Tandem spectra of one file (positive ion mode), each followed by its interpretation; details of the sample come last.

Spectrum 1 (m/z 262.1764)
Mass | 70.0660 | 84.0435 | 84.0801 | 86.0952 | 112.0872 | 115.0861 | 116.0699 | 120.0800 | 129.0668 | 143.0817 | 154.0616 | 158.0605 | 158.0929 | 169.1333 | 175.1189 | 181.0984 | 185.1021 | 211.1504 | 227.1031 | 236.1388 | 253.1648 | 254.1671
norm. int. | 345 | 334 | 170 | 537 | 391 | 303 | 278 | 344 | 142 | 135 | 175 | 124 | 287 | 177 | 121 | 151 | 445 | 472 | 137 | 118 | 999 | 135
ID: Small ions: 169.1333 C9H17N2O+, 116.0699 C5H10NO2+, 115.0861 C5H11N2O+, 84.0801 C5H10N+, 84.0435 C4H6NO+. Possible markers: 84.0801 (lysine or pipecolate immonium), 84.0435 (glutamate or glutamine fragment). Observed at 2.6 min.

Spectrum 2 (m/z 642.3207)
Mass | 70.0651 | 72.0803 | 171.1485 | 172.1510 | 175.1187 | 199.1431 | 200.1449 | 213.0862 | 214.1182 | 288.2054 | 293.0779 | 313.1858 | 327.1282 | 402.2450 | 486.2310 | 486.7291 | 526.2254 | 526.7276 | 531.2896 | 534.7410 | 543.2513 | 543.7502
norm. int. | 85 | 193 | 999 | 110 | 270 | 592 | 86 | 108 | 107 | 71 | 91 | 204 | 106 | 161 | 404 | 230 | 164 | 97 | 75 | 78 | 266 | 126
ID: Small ions: 72.0803 C4H10N+, 70.0651 C4H8N+. Observed at 2.6 min.

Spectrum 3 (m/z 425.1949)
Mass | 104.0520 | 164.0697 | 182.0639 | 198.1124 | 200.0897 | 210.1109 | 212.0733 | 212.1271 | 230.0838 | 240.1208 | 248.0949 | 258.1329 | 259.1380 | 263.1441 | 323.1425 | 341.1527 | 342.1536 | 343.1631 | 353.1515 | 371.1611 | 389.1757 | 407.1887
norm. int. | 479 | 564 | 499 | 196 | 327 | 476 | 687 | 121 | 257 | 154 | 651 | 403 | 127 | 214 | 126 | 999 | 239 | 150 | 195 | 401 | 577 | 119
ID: Precursor loses 3 H2O to 371.1611. Observed at 2.6 min.

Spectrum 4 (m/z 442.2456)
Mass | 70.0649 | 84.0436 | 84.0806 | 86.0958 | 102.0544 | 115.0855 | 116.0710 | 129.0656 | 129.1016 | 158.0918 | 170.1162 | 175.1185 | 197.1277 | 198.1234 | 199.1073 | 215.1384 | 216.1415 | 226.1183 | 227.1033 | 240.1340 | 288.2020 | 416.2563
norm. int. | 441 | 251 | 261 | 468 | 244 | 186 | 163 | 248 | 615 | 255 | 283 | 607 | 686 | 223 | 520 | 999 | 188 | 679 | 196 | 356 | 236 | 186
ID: Small ions: 158.0918 C6H12N3O2+, 129.0656 C5H9N2O2+, 116.0710 C5H10NO2+, 115.0855 C5H11N2O+, 102.0544 C4H8NO2+, 86.0958 C5H12N+, 84.0806 C5H10N+, 84.0436 C4H6NO+, 70.0649 C4H8N+. Possible markers: 86.0958 (leucine or isoleucine immonium), 84.0806 (lysine or pipecolate immonium), 84.0436 (glutamate or glutamine fragment). Ranked ion formulas (unconfirmed): C23H32N5O4+ (93% of fragment height). Observed at 2.7 min.

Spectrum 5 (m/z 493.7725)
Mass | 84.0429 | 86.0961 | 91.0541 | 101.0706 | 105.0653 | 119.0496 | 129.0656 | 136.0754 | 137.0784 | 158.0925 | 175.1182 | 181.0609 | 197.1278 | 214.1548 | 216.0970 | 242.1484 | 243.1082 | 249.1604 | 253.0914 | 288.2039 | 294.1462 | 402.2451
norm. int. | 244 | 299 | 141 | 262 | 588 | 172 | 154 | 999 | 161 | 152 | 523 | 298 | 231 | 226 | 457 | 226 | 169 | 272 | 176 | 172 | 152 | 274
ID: Small ions: 136.0754 C8H10NO+, 129.0656 C5H9N2O2+, 105.0653 C3H9N2O2+, 101.0706 C4H9N2O+, 91.0541 C7H7+, 86.0961 C5H12N+. Possible markers: 136.0754 (tyrosine immonium), 86.0961 (leucine or isoleucine immonium). Observed at 2.7 min.

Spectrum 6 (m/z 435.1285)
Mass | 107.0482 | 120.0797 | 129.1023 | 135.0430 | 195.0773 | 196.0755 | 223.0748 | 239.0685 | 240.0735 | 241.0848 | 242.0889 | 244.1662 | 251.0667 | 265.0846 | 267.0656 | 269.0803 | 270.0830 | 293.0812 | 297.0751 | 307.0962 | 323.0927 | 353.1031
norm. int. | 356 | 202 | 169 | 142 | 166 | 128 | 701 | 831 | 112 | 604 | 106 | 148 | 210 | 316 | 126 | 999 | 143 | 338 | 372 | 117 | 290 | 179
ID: Small ions: 129.1023 C6H13N2O+, 120.0797 C8H10N+. Possible markers: 120.0797 (phenylalanine immonium). Observed at 2.7 min.

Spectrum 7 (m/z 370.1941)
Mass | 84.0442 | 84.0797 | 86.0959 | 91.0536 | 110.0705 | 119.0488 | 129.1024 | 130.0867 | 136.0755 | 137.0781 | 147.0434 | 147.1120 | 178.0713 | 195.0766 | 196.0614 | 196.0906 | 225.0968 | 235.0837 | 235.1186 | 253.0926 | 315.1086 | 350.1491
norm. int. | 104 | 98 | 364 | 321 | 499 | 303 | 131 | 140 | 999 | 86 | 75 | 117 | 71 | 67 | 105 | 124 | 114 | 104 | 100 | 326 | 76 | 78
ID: Small ions: 147.1120 C6H15N2O2+, 136.0755 C8H10NO+, 129.1024 C6H13N2O+, 110.0705 C5H8N3+, 91.0536 C7H7+, 86.0959 C5H12N+, 84.0797 C5H10N+, 84.0442 C4H6NO+. Possible markers: 136.0755 (tyrosine immonium), 110.0705 (histidine immonium), 91.0536 (benzyl or tropylium). Observed at 2.7 min.

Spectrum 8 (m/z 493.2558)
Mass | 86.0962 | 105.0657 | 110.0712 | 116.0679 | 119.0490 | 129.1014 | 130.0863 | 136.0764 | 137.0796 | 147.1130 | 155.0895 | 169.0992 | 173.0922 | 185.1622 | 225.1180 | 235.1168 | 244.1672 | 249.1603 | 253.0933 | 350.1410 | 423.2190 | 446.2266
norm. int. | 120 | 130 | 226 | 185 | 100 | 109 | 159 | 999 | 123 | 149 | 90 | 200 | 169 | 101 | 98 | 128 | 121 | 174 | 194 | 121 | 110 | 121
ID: Small ions: 130.0863 C6H12NO2+, 105.0657 C3H9N2O2+, 86.0962 C5H12N+. Observed at 2.7 min.

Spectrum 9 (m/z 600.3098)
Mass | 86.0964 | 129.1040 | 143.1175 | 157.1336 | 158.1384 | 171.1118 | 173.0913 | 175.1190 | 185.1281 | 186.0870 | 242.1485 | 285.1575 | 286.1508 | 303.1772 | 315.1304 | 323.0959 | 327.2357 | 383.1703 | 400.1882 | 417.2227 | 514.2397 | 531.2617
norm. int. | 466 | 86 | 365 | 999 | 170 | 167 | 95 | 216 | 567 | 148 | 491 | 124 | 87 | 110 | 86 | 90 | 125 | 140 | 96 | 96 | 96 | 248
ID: Small ions: 173.0913 C7H13N2O3+, 157.1336 C8H17N2O+, 143.1175 C7H15N2O+, 86.0964 C5H12N+. Possible markers: 86.0964 (leucine or isoleucine immonium). Ranked ion formulas (unconfirmed): C32H46N3O6S+ (95% of fragment height). Observed at 2.7 min.

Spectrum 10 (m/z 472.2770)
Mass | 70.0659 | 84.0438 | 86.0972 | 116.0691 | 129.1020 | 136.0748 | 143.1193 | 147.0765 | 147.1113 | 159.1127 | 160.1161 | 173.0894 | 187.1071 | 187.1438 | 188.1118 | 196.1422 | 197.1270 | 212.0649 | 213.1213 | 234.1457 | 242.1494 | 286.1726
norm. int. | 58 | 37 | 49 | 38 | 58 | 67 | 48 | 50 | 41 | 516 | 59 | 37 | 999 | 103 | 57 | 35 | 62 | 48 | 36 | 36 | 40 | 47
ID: Ion formula probably C21H38N5O7+. Confidence 0.53. Observed at 2.7 min.
Fragment ions: 70.0659: C4H8N+; 129.1020: C6H13N2O+; 136.0748: C8H10NO+; 147.0765: C5H11N2O3+; 159.1127: C7H15N2O2+; 187.1071: C8H15N2O3+; 187.1438: C9H19N2O2+; 197.1270: C10H17N2O2+; 212.0649: C8H10N3O4+; 242.1494: C11H20N3O3+; 286.1726: C8H24N5O6+

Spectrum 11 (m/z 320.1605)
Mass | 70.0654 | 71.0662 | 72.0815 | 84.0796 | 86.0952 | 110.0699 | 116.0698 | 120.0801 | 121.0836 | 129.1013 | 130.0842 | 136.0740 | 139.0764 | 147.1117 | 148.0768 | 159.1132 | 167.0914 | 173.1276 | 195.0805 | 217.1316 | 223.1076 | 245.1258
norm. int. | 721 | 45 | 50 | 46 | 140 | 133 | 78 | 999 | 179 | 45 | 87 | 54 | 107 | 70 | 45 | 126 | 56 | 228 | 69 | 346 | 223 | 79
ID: [M+H]+ of C16H21N3O4; probably Pro-Phe-Gly, O=C(O)CNC(=O)C(Cc1ccccc1)NC(=O)C1CCCN1 or a near isomer. Class: Polypeptides. Confidence 0.73. Observed at 2.8 min.
Fragment ions: 70.0654: C4H8N+; 72.0815: C4H10N+; 84.0796: C5H10N+; 86.0952: C5H12N+; 116.0698: C5H10NO2+; 120.0801: C8H10N+; 129.1013: C6H13N2O+; 147.1117: C6H15N2O2+; 159.1132: C7H15N2O2+; 173.1276: C8H17N2O2+; 195.0805: C14H11O+; 223.1076: C11H15N2O3+
Possible structures for C16H21N3O4 [M+H]+ (probability): Pro-Phe-Gly, O=C(O)CNC(=O)C(Cc1ccccc1)NC(=O)C1CCCN1: 0.73; something else: 0.27

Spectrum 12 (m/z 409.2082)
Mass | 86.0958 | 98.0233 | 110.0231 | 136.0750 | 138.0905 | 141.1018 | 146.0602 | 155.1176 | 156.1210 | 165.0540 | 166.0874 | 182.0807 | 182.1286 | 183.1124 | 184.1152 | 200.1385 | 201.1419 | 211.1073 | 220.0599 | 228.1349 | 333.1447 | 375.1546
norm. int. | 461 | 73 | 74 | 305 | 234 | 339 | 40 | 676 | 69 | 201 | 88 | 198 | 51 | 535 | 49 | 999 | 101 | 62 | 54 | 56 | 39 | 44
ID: Tentatively Asn-Leu-Tyr, CC(C)CC(NC(=O)C(N)CC(N)=O)C(=O)NC(Cc1ccc(O)cc1)C(=O)O or a related isomer (C19H28N4O6, [M+H]+). Class: Polypeptides. Confidence 0.52. Observed at 2.8 min.
Fragment ions: 86.0958: C5H12N+; 98.0233: C4H4NO2+; 110.0231: C5H4NO2+; 136.0750: C8H10NO+; 138.0905: C8H12NO+; 141.1018: C7H13N2O+; 146.0602: C9H8NO+; 155.1176: C8H15N2O+; 165.0540: C9H9O3+; 182.0807: C9H12NO3+; 182.1286: C9H16N3O+; 183.1124: C9H15N2O2+; 200.1385: C9H18N3O2+; 211.1073: C10H15N2O3+; 220.0599: C11H10NO4+
Possible structures for C19H28N4O6 [M+H]+ (probability): Asn-Leu-Tyr, CC(C)CC(NC(=O)C(N)CC(N)=O)C(=O)NC(Cc1ccc(O)cc1)C(=O)O: 0.42; Asn-Ile-Tyr, CCC(C)C(NC(=O)C(N)CC(N)=O)C(=O)NC(Cc1ccc(O)cc1)C(=O)O: 0.10; something else: 0.48

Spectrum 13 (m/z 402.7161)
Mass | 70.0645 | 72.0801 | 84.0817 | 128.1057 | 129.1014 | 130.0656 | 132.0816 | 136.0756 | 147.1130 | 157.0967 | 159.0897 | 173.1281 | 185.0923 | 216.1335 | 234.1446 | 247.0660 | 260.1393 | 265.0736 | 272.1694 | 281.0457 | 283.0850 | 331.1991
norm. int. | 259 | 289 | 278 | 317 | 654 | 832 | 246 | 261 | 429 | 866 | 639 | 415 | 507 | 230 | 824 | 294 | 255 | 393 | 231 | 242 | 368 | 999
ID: Small ions: 173.1281 C8H17N2O2+, 157.0967 C7H13N2O2+, 136.0756 C8H10NO+, 72.0801 C4H10N+, 70.0645 C4H8N+. Possible markers: 136.0756 (tyrosine immonium), 70.0645 (proline immonium). Observed at 2.8 min.

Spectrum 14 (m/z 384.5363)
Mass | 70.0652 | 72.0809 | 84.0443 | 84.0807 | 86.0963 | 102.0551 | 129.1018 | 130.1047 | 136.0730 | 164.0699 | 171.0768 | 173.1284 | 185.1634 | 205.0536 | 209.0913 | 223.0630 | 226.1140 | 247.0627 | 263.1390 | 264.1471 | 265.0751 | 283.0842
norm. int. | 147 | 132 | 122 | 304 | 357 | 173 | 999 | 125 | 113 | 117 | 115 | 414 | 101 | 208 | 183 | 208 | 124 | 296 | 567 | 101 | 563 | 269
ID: Small ions: 129.1018 C6H13N2O+, 102.0551 C4H8NO2+, 86.0963 C5H12N+, 84.0807 C5H10N+, 84.0443 C4H6NO+, 72.0809 C4H10N+, 70.0652 C4H8N+. Possible markers: 86.0963 (leucine or isoleucine immonium), 84.0807 (lysine or pipecolate immonium). Observed at 2.8 min.

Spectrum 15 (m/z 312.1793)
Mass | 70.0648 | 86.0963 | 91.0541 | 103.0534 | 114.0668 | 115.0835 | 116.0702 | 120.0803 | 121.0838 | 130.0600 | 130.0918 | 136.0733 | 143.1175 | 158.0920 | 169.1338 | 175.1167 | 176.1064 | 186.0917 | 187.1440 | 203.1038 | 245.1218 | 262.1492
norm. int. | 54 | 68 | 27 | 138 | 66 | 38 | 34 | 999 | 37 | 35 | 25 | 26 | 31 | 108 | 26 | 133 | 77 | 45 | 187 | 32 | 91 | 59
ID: Small ions: 120.0803 C8H10N+, 103.0534 C8H7+, 86.0963 C5H12N+, 70.0648 C4H8N+. Possible markers: 120.0803 (phenylalanine immonium). Ranked ion formulas (unconfirmed): C16H26NO5+ (48% of fragment height). Observed at 2.8 min.

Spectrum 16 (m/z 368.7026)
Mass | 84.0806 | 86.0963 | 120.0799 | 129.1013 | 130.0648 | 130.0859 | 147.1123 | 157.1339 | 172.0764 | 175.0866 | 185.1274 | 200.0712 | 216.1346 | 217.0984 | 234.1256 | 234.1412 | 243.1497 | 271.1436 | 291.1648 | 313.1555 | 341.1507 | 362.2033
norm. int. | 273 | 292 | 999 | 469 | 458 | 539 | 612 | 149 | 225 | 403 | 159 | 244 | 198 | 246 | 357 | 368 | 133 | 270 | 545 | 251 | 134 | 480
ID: Small ions: 147.1123 C6H15N2O2+, 130.0859 C6H12NO2+, 130.0648 C9H8N+, 120.0799 C8H10N+, 86.0963 C5H12N+, 84.0806 C5H10N+. Possible markers: 130.0648 (indole methylene), 120.0799 (phenylalanine immonium), 86.0963 (leucine or isoleucine immonium). Observed at 2.8 min.

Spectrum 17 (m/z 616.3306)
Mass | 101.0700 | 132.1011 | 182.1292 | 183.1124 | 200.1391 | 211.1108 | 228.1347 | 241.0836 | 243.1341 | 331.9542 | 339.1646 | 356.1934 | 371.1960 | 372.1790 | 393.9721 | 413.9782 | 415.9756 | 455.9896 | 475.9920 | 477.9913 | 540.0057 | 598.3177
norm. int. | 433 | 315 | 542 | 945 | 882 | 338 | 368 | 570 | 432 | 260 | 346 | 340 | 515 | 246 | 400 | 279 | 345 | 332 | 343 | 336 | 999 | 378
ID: Ion C26H46N7O10+, likely [M+H]+ of C26H45N7O10; structure open. Confidence 0.87. Observed at 2.8 min.
Fragment ions: 101.0700: C4H9N2O+; 132.1011: C6H14NO2+; 183.1124: C9H15N2O2+; 200.1391: C9H18N3O2+; 211.1108: C15H15O+; 598.3177: C26H44N7O9+
Possible structures for C26H45N7O10 [M+H]+ (probability): CC(C)CC(NC(=O)C(CCC(=O)O)NC(=O)C(CCC(N)=O)NC(=O)C(NC(=O)C(N)CCC(N)=O)C(C)C)C(=O)O (in silico): 0.14; CCC(C)C(NC(=O)C(CCC(=O)O)NC(=O)C(CCC(N)=O)NC(=O)C(NC(=O)C(N)CCC(N)=O)C(C)C)C(=O)O (in silico): 0.04; something else: 0.82

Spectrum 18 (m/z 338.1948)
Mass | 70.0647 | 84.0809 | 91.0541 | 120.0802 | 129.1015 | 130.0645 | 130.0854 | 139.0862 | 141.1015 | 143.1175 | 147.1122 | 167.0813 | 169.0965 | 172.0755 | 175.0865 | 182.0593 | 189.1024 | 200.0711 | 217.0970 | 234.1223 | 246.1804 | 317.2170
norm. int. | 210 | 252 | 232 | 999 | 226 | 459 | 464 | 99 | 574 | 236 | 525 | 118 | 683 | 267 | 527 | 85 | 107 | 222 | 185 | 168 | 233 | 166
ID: Small ions: 147.1122 C6H15N2O2+, 143.1175 C7H15N2O+, 139.0862 C7H11N2O+, 130.0645 C9H8N+, 120.0802 C8H10N+, 91.0541 C7H7+, 84.0809 C5H10N+, 70.0647 C4H8N+. Possible markers: 130.0645 (indole methylene), 120.0802 (phenylalanine immonium), 91.0541 (benzyl or tropylium). Observed at 2.9 min.

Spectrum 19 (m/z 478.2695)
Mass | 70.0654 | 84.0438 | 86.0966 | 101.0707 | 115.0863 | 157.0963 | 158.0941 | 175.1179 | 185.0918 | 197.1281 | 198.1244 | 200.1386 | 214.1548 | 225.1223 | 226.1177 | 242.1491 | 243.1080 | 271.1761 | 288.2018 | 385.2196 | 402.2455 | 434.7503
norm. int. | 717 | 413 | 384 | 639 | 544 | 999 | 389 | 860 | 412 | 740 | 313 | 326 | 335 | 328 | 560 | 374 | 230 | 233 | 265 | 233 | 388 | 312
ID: Ion formula probably C28H36N3O4+. Another ion of the same compound would help confirm this. Confidence 0.54. Observed at 2.9 min.
Fragment ions: 70.0654: C4H8N+; 84.0438: C4H6NO+; 86.0966: C5H12N+; 101.0707: C4H9N2O+; 115.0863: C5H11N2O+; 157.0963: C7H13N2O2+; 185.0918: C8H13N2O3+; 197.1281: C10H17N2O2+; 200.1386: C9H18N3O2+; 214.1548: C10H20N3O2+; 225.1223: C11H17N2O3+; 226.1177: C10H16N3O3+; 242.1491: C11H20N3O3+

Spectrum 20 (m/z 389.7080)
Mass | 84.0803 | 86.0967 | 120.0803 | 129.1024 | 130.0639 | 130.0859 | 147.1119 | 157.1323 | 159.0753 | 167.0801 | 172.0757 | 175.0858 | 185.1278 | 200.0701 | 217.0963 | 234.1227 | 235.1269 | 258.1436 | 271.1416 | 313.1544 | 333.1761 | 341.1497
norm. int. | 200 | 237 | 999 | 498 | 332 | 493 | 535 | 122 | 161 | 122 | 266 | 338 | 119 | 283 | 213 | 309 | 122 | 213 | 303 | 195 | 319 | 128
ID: Small ions: 159.0753 C6H11N2O3+, 147.1119 C6H15N2O2+, 130.0859 C6H12NO2+, 130.0639 C9H8N+, 129.1024 C6H13N2O+, 120.0803 C8H10N+, 86.0967 C5H12N+, 84.0803 C5H10N+. Possible markers: 130.0639 (indole methylene), 120.0803 (phenylalanine immonium), 86.0967 (leucine or isoleucine immonium). Observed at 2.9 min.

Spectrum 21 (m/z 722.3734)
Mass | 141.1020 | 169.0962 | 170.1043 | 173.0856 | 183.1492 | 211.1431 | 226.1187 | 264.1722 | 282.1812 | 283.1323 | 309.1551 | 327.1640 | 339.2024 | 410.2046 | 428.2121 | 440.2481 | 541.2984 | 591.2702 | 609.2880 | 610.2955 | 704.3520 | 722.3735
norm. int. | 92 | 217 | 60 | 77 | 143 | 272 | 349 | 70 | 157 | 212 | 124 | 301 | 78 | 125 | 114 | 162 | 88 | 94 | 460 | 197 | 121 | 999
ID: Ion C33H52N7O11+, likely [M+H]+ of C33H51N7O11; structure open. Class: Polypeptides. Confidence 0.87. Observed at 2.9 min.
Fragment ions: 141.1020: C7H13N2O+; 169.0962: C8H13N2O2+; 183.1492: C10H19N2O+; 211.1431: C11H19N2O2+; 226.1187: C10H16N3O3+; 264.1722: C16H24O3+•; 282.1812: C14H24N3O3+; 283.1323: C18H19O3+; 309.1551: C14H21N4O4+; 339.2024: C16H27N4O4+; 722.3735: precursor

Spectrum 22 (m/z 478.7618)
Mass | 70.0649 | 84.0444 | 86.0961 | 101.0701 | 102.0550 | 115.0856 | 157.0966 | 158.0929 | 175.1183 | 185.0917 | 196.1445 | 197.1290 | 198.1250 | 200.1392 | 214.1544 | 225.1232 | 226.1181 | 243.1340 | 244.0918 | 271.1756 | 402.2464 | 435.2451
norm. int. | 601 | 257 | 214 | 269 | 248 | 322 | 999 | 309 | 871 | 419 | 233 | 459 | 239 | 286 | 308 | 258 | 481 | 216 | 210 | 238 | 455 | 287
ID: Small ions: 157.0966 C7H13N2O2+, 115.0856 C5H11N2O+, 102.0550 C4H8NO2+, 101.0701 C4H9N2O+, 86.0961 C5H12N+, 84.0444 C4H6NO+, 70.0649 C4H8N+. Possible markers: 86.0961 (leucine or isoleucine immonium), 84.0444 (glutamate or glutamine fragment), 70.0649 (proline immonium). Observed at 3.0 min.

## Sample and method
Organism or sample type: Acinonyx jubatus
Mass spectrometer: maXis
Preparation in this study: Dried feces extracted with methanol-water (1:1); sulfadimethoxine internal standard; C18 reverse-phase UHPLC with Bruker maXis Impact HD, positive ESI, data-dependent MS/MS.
Sample: method: C18 positive ESI maXis; health: healthy; material: feces; treatment: original diet (Special Beef)
Title: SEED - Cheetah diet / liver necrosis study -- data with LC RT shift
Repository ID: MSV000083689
